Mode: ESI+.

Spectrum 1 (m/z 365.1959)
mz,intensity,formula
157.101,78,C12H13+
171.117,71,C13H15+
199.112,74,C14H15O+
227.107,78,
227.143,70,C16H19O+
231.101,75,C14H15O3+
245.117,90,C15H17O3+
255.138,76,C17H19O2+
273.113,85,
273.148,84,C17H21O3+ (C3H8O3 lost)
287.164,100,C18H23O3+ (C2H6O3 lost)
305.138,70,C17H21O5+ (C3H8O lost)
315.159,70,C19H23O4+ (CH6O2 lost)
333.170,95,C19H25O5+ (CH4O lost)
-> Ion C20H29O6+, likely [M+H]+ of C20H28O6; structure open. (p = 0.84). RT 551 s.

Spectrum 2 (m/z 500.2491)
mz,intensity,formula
123.081,44,C8H11O+
281.117,48,
299.128,67,
313.144,57,
331.154,55,
341.139,59,
359.149,67,
373.165,62,C21H25O6+
391.178,61,C21H27O7+
401.155,53,
405.192,57,C22H29O7+ (C2H9NO3 lost)
419.171,85,C22H27O8+ (C2H11NO2 lost)
433.184,67,
451.201,100,
-> Ion C24H38NO10+, likely [M+NH4]+ of C24H34O10; structure open. (p = 0.86). RT 551 s.

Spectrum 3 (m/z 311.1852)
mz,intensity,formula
111.044,5,C6H7O2+
153.054,10,C8H9O3+
181.049,4,C9H9O4+
181.122,4,
191.106,6,C12H15O2+
209.117,100,C12H17O3+
237.112,69,
255.122,12,
293.174,5,
311.185,3,C17H27O5+ precursor
-> Ion C17H27O5+, likely [M+H]+ of C17H26O5; structure open. (p = 0.83). RT 552 s.

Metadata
Source given for the study: environmental samples
MS platform: Q Exactive
Preparation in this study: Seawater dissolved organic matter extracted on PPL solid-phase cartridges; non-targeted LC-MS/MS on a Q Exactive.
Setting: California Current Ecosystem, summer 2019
Extract: PPL solid-phase extraction
Material: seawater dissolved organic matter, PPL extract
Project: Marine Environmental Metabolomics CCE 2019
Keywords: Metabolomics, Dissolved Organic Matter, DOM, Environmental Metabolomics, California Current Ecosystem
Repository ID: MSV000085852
